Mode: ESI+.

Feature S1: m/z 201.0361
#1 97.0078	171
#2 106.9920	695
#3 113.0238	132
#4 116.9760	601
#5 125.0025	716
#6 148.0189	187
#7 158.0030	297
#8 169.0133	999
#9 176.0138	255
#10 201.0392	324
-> Best ion formula, uncertain: C8H9O6+. The call may need more than this one scan. Some main peaks are unassigned, so the spectrum may be mixed. Observed at 285 s.

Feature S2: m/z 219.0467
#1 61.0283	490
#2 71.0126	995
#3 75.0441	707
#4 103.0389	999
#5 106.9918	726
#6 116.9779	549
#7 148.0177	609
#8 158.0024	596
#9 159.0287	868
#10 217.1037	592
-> Ion C8H11O7+, likely [M+H]+ of C8H10O7; structure open. This scan alone may not settle the call. Estimated probability 0.74. Observed at 97 s.
Peaks: 159.0287 C6H7O5+; 103.0389 C4H7O3+; 75.0441 C3H7O2+; 71.0126 C3H3O2+; 61.0283 C2H5O2+

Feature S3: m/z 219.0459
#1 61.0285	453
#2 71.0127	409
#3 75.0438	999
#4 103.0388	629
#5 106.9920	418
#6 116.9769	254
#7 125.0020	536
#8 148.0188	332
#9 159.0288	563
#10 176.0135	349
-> Best ion formula, uncertain: C8H11O7+. This scan alone may not settle the call. Estimated probability 0.80. Observed at 110 s.
Peaks: 159.0288 C6H7O5+; 103.0388 C4H7O3+; 75.0438 C3H7O2+; 71.0127 C3H3O2+; 61.0285 C2H5O2+

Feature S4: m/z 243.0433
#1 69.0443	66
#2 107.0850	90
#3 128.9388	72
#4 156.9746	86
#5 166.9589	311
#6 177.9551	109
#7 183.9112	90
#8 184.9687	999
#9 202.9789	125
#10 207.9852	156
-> Likely inorganic or metal-containing ion. Estimated probability 0.65. Observed at 241 s.

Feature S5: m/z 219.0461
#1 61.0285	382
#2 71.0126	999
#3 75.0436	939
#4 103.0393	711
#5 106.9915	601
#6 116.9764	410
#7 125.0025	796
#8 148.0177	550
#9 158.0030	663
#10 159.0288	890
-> Ion formula C8H11O7+; adduct and structure open. This scan alone may not settle the call. Some main peaks are unassigned, so the spectrum may be mixed. Observed at 106 s.

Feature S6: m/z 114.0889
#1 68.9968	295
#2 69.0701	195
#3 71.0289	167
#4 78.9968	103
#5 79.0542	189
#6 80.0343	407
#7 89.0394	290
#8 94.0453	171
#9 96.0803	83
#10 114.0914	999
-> Ion formula C6H12NO+; adduct and structure open. Some main peaks are unassigned, so the spectrum may be mixed. Observed at 155 s.

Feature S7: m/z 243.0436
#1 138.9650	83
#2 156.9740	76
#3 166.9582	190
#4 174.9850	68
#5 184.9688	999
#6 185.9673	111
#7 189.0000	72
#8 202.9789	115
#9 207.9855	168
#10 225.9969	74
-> Ion C8H12NaO7+, likely [M+Na]+ of C8H12O7; structure open. Another ion of the same compound would help confirm this. Estimated probability 0.89. Observed at 251 s.
Peaks: 189.0000 C4H6NaO7+; 184.9688 C4H2NaO7+; 174.9850 C3H4NaO7+; 156.9740 C3H2NaO6+

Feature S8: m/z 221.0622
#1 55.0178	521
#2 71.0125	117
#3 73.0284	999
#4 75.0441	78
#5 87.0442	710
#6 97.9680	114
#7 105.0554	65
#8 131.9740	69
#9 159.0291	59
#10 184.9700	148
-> Ion C8H13O7+, likely [M+H]+ of C8H12O7; structure open. This scan alone may not settle the call. Estimated probability 0.82. Observed at 242 s.
Peaks: 159.0291 C6H7O5+; 105.0554 C4H9O3+; 87.0442 C4H7O2+; 75.0441 C3H7O2+; 73.0284 C3H5O2+; 71.0125 C3H3O2+; 55.0178 C3H3O+

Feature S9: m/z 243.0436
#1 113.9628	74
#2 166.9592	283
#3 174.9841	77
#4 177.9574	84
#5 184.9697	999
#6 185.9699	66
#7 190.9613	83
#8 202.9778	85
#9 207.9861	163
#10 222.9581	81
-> Likely inorganic or metal-containing ion. Estimated probability 0.65. Observed at 205 s.

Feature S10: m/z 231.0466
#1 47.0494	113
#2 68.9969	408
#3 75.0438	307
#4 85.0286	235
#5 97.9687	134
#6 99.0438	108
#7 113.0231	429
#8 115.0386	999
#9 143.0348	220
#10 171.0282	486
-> Best ion formula, uncertain: C9H11O7+. The call may need more than this one scan. Estimated probability 0.61. Observed at 303 s.
Peaks: 171.0282 C7H7O5+; 143.0348 C6H7O4+; 115.0386 C5H7O3+; 113.0231 C5H5O3+; 99.0438 C5H7O2+; 85.0286 C4H5O2+; 75.0438 C3H7O2+; 68.9969 C3HO2+; 47.0494 C2H7O+

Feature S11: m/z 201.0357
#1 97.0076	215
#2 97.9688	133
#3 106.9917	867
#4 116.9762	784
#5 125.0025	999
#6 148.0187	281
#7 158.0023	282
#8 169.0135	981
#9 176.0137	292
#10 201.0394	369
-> Best ion formula, uncertain: C8H9O6+. The call may need more than this one scan. Some main peaks are unassigned, so the spectrum may be mixed. Observed at 281 s.

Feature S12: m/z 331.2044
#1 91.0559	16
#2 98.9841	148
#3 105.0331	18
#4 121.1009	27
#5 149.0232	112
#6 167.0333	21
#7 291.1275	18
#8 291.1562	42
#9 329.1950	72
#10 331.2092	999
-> Best ion formula, uncertain: C13H27N6O4+. The call may need more than this one scan. Observed at 371 s.

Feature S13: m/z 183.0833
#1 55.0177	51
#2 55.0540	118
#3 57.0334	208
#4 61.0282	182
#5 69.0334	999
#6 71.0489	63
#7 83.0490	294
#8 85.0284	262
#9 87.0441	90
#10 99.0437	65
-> [M+H]+ of C6H14O6; a weak lead is Mannitol, OCC(O)C(O)C(O)C(O)CO or something close to it. Likely class: Organooxygen compounds. Estimated probability 0.57. Observed at 57 s.
Candidates for C6H14O6 [M+H]+, with the chance of each: Mannitol, OCC(O)C(O)C(O)C(O)CO 0.57; 3-[(1S)-1,2-dihydroxyethoxy]butane-1,2,4-triol, OCC(O)OC(CO)C(O)CO 0.06; hexane-1,1,2,4,5,6-hexol, OCC(O)C(O)CC(O)C(O)O 0.05; 2-(hydroxymethyl)pentane-1,2,3,4,5-pentol, OCC(O)C(O)C(O)(CO)CO 0.05; OCC(O)C(O)C(O)CC(O)O (in silico) 0.03; something else 0.24
Peaks: 99.0437 C5H7O2+; 87.0441 C4H7O2+; 85.0284 C4H5O2+; 83.0490 C5H7O+; 71.0489 C4H7O+; 69.0334 C4H5O+; 61.0282 C2H5O2+; 57.0334 C3H5O+; 55.0540 C4H7+; 55.0177 C3H3O+

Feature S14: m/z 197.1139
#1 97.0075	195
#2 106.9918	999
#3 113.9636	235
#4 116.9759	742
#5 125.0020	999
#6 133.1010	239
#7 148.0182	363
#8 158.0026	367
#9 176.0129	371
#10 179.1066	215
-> Best ion formula, uncertain: C11H17O3+. This scan alone may not settle the call. Some main peaks are unassigned, so the spectrum may be mixed. Observed at 335 s.

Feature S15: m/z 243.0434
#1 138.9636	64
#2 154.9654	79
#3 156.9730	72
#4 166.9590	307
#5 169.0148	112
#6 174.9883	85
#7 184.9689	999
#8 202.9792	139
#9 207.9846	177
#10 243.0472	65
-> Best ion formula, uncertain: C8H12NaO7+. Another ion of the same compound would help confirm this. Estimated probability 0.69. Observed at 257 s.
Peaks: 243.0472 C8H12NaO7+ precursor; 184.9689 C4H2NaO7+; 138.9636 C3NaO5+

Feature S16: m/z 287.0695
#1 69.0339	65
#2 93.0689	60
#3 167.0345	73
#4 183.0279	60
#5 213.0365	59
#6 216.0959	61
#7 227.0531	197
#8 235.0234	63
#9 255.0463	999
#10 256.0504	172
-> Best ion formula, uncertain: C10H16NaO8+. Another ion of the same compound would help confirm this. Observed at 310 s.

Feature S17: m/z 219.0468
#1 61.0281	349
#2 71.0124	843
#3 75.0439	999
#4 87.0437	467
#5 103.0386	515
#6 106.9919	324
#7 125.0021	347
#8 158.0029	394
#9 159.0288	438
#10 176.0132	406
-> Best ion formula, uncertain: C8H11O7+. This scan alone may not settle the call. Estimated probability 0.82. Observed at 122 s.
Peaks: 159.0288 C6H7O5+; 103.0386 C4H7O3+; 87.0437 C4H7O2+; 75.0439 C3H7O2+; 71.0124 C3H3O2+; 61.0281 C2H5O2+

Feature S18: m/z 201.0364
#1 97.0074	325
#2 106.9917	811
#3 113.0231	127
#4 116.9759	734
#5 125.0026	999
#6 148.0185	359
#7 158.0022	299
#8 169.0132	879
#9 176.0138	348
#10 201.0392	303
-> Best ion formula, uncertain: C8H9O6+. The call may need more than this one scan. Some main peaks are unassigned, so the spectrum may be mixed. Observed at 280 s.

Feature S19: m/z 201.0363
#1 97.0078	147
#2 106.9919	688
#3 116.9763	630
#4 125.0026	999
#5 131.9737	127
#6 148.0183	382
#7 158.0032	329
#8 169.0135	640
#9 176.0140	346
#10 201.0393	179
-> Best ion formula, uncertain: C8H9O6+. The call may need more than this one scan. Some main peaks are unassigned, so the spectrum may be mixed. Observed at 273 s.

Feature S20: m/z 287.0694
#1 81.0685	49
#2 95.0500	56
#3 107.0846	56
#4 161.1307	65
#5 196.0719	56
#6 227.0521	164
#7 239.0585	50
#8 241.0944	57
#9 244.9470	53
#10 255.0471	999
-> Ion C10H16NaO8+, likely [M+Na]+ of C10H16O8; structure open. Another ion of the same compound would help confirm this. Estimated probability 0.88. Observed at 304 s.
Peaks: 255.0471 C9H12NaO7+; 227.0521 C8H12NaO6+; 107.0846 C8H11+; 95.0500 C6H7O+

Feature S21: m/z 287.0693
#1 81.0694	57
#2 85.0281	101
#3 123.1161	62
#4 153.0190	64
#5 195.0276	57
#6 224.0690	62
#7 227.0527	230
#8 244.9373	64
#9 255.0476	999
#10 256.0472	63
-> Ion C10H16NaO8+, likely [M+Na]+ of C10H16O8; structure open. Another ion of the same compound would help confirm this. Estimated probability 0.74. Observed at 307 s.
Peaks: 255.0476 C9H12NaO7+; 227.0527 C8H12NaO6+; 153.0190 C7H5O4+; 85.0281 C4H5O2+; 81.0694 C6H9+

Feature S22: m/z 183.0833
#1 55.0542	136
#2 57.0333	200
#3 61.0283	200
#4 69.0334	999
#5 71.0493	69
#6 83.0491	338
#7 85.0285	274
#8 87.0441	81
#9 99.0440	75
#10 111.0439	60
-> [M+H]+ of C6H14O6; a weak lead is Mannitol, OCC(O)C(O)C(O)C(O)CO or something close to it. Likely class: Organooxygen compounds. Estimated probability 0.57. Observed at 61 s.
Candidates for C6H14O6 [M+H]+, with the chance of each: Mannitol, OCC(O)C(O)C(O)C(O)CO 0.57; 3-[(1S)-1,2-dihydroxyethoxy]butane-1,2,4-triol, OCC(O)OC(CO)C(O)CO 0.06; hexane-1,1,2,4,5,6-hexol, OCC(O)C(O)CC(O)C(O)O 0.05; 2-(hydroxymethyl)pentane-1,2,3,4,5-pentol, OCC(O)C(O)C(O)(CO)CO 0.05; OCC(O)C(O)C(O)CC(O)O (in silico) 0.03; something else 0.24
Peaks: 111.0439 C6H7O2+; 99.0440 C5H7O2+; 87.0441 C4H7O2+; 85.0285 C4H5O2+; 83.0491 C5H7O+; 71.0493 C4H7O+; 69.0334 C4H5O+; 61.0283 C2H5O2+; 57.0333 C3H5O+; 55.0542 C4H7+

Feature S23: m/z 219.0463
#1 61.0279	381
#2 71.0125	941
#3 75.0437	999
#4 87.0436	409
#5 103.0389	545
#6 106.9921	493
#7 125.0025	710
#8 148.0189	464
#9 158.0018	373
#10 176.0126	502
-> Ion formula C8H11O7+; adduct and structure open. This scan alone may not settle the call. Some main peaks are unassigned, so the spectrum may be mixed. Observed at 100 s.

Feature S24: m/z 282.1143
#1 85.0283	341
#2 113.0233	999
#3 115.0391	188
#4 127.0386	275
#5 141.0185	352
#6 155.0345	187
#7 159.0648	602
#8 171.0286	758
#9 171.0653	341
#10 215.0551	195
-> Ion C10H20NO8+, likely [M+NH4]+ of C10H16O8; structure open. This scan alone may not settle the call. Estimated probability 0.81. Observed at 299 s.
Peaks: 215.0551 C9H11O6+; 171.0653 C8H11O4+; 171.0286 C7H7O5+; 159.0648 C7H11O4+; 155.0345 C7H7O4+; 141.0185 C6H5O4+; 127.0386 C6H7O3+; 115.0391 C5H7O3+; 113.0233 C5H5O3+; 85.0283 C4H5O2+

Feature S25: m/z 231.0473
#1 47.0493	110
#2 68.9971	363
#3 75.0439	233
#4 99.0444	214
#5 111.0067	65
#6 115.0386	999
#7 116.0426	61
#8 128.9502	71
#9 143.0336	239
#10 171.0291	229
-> Best ion formula, uncertain: C9H11O7+. This scan alone may not settle the call. Estimated probability 0.78. Observed at 325 s.
Peaks: 171.0291 C7H7O5+; 143.0336 C6H7O4+; 115.0386 C5H7O3+; 111.0067 C5H3O3+; 99.0444 C5H7O2+; 75.0439 C3H7O2+; 68.9971 C3HO2+; 47.0493 C2H7O+

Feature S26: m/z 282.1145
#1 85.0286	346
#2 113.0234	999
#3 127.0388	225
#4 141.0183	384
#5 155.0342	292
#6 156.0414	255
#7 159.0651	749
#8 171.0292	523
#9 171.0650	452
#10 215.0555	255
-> Ion C10H20NO8+, likely [M+NH4]+ of C10H16O8; structure open. This scan alone may not settle the call. Estimated probability 0.88. Observed at 302 s.
Peaks: 215.0555 C9H11O6+; 171.0650 C8H11O4+; 171.0292 C7H7O5+; 159.0651 C7H11O4+; 156.0414 C7H8O4+•; 155.0342 C7H7O4+; 141.0183 C6H5O4+; 127.0388 C6H7O3+; 113.0234 C5H5O3+; 85.0286 C4H5O2+

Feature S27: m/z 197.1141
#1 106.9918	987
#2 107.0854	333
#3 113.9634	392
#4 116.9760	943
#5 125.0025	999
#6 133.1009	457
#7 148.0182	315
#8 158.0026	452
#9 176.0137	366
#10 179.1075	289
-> Best ion formula, uncertain: C11H17O3+. This scan alone may not settle the call. Some main peaks are unassigned, so the spectrum may be mixed. Observed at 338 s.

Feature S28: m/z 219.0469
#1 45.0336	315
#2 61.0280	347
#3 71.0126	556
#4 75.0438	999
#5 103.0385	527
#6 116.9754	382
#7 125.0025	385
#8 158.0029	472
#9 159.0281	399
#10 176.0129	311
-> Ion C8H11O7+, likely [M+H]+ of C8H10O7; structure open. This scan alone may not settle the call. Estimated probability 0.79. Observed at 107 s.
Peaks: 159.0281 C6H7O5+; 103.0385 C4H7O3+; 75.0438 C3H7O2+; 71.0126 C3H3O2+; 61.0280 C2H5O2+; 45.0336 C2H5O+

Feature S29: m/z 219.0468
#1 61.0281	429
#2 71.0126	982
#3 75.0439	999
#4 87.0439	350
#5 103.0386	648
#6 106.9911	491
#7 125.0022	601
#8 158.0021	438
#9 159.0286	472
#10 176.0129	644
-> Ion C8H11O7+, likely [M+H]+ of C8H10O7; structure open. This scan alone may not settle the call. Estimated probability 0.77. Observed at 125 s.
Peaks: 159.0286 C6H7O5+; 103.0386 C4H7O3+; 87.0439 C4H7O2+; 75.0439 C3H7O2+; 71.0126 C3H3O2+; 61.0281 C2H5O2+

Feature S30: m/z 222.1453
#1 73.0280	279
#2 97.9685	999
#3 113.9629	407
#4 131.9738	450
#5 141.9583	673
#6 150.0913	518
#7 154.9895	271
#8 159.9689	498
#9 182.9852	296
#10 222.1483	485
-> Best ion formula, uncertain: C13H20NO2+. Some main peaks are unassigned, so the spectrum may be mixed. Observed at 291 s.

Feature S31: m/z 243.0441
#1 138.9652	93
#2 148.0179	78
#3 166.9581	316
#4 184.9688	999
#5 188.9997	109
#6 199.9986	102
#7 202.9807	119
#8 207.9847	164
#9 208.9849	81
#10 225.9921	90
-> Ion C8H12NaO7+, likely [M+Na]+ of C8H12O7; structure open. Another ion of the same compound would help confirm this. Estimated probability 0.74. Observed at 248 s.
Peaks: 188.9997 C4H6NaO7+; 184.9688 C4H2NaO7+

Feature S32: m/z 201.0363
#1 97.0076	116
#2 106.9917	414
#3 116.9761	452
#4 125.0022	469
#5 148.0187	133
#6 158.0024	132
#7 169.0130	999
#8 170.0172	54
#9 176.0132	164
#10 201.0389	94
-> Best ion formula, uncertain: C8H9O6+. The call may need more than this one scan. Some main peaks are unassigned, so the spectrum may be mixed. Observed at 288 s.

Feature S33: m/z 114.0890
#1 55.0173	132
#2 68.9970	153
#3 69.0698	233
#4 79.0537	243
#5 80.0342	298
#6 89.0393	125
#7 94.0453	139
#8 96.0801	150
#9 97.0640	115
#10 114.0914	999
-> Ion formula C6H12NO+; adduct and structure open. Observed at 160 s.

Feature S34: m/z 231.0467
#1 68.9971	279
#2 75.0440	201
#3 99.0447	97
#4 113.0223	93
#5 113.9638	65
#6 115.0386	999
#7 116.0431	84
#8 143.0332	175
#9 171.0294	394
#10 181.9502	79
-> Best ion formula, uncertain: C9H11O7+. This scan alone may not settle the call. Estimated probability 0.77. Observed at 321 s.
Peaks: 171.0294 C7H7O5+; 143.0332 C6H7O4+; 115.0386 C5H7O3+; 99.0447 C5H7O2+; 75.0440 C3H7O2+; 68.9971 C3HO2+

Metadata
Organism or sample type: Taonia atomaria
Acquired on: LCMS q-TOF
Run details: extract: methanol surface dip (5 s); material: thallus surface
Dataset: Taonia atomaria intrathallE project LCMS pos
